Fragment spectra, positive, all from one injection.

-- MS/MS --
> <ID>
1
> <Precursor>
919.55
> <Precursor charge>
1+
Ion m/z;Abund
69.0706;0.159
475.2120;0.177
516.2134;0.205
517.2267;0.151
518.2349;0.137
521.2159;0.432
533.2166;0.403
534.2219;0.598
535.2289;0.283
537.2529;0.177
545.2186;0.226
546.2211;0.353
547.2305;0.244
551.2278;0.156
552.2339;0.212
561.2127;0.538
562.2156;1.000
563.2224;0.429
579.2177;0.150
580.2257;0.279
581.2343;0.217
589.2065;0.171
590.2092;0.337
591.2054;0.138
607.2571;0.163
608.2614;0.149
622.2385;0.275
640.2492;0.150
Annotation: Tentative composition C55H73N4O8+. The selected precursor is its M+2 isotope peak. Elutes at 9.8 min.

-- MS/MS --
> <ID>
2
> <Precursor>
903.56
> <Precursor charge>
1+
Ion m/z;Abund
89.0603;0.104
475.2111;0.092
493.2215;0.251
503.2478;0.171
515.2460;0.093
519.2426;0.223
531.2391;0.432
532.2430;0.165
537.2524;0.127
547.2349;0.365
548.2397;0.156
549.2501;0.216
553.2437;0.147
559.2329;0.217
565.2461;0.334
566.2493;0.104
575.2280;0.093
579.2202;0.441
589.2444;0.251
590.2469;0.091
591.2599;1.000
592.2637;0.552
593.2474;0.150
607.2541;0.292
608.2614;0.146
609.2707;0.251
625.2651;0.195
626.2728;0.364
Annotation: By mass alone: 89.0603 C4H9O2+. Elutes at 9.8 min.

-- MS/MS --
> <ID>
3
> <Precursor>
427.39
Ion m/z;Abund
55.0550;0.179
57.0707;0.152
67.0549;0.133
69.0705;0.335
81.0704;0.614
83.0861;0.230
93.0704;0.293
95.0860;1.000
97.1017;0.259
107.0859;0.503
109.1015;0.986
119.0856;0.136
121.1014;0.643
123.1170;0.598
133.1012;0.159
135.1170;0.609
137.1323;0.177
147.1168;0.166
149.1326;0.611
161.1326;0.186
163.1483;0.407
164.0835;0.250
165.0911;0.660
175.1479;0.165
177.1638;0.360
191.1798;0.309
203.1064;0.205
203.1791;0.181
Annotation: By mass alone: 163.1483 C12H19+, 161.1326 C12H17+, 149.1326 C11H17+, 137.1323 C10H17+, 123.1170 C9H15+, 119.0856 C9H11+, 109.1015 C8H13+, 107.0859 C8H11+, 97.1017 C7H13+, 95.0860 C7H11+, 93.0704 C7H9+, 83.0861 C6H11+, 81.0704 C6H9+, 69.0705 C5H9+, 67.0549 C5H7+, 55.0550 C4H7+. Elutes at 9.8 min.

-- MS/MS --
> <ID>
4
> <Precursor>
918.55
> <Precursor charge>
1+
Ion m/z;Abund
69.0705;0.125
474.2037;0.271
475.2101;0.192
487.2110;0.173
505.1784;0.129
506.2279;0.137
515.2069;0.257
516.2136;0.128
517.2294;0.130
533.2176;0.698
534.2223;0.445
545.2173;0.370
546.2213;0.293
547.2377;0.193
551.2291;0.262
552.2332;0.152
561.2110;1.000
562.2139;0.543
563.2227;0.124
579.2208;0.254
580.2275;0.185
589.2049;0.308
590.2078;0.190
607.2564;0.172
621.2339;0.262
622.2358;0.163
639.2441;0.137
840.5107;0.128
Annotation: Tentative composition C55H73N4O8+. The selected precursor is its M+1 isotope peak. Estimated probability 0.71. Elutes at 9.8 min.

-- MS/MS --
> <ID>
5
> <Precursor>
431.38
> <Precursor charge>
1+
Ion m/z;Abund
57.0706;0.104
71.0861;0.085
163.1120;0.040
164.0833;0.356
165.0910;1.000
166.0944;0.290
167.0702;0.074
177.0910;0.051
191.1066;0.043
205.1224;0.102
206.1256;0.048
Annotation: By mass alone: 71.0861 C5H11+, 57.0706 C4H9+. Elutes at 9.8 min.

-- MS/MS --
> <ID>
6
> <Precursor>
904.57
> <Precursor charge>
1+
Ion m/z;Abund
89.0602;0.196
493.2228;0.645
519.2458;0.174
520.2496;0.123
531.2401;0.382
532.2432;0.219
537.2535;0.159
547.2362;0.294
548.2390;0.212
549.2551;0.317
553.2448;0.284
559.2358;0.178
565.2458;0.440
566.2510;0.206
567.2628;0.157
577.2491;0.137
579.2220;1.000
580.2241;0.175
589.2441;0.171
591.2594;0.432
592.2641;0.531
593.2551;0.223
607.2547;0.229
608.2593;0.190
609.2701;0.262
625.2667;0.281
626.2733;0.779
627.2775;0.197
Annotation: Tentative composition C55H75N4O7+. The selected precursor is its M+1 isotope peak. Estimated probability 0.69. Elutes at 9.8 min.

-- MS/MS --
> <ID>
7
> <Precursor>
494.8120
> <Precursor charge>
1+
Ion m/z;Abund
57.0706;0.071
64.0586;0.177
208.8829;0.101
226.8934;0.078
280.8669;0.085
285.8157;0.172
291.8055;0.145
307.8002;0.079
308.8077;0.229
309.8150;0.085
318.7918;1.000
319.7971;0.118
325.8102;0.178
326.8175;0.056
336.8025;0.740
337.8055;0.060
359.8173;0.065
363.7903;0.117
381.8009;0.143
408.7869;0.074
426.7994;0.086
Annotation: Likely inorganic or metal-containing ion. Estimated probability 0.80. Elutes at 9.8 min.

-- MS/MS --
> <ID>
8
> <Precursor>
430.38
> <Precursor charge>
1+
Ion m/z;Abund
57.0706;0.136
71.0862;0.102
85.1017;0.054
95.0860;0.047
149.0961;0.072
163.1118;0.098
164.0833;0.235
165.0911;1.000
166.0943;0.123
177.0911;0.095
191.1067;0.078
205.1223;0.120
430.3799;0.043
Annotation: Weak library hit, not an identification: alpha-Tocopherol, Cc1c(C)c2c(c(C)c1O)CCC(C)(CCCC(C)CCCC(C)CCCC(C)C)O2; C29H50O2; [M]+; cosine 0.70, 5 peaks. By mass alone: 163.1118 C11H15O+, 149.0961 C10H13O+, 85.1017 C6H13+, 71.0862 C5H11+, 57.0706 C4H9+. Elutes at 9.8 min.

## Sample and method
Species: Euphorbiaceae
MS platform: Q-Exactive Plus
Preparation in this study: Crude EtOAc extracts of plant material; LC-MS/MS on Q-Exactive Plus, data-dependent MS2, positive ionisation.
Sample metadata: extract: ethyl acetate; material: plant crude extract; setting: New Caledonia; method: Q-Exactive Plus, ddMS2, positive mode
Dataset: New Caledonian Euphorbiaceae part2
Accession: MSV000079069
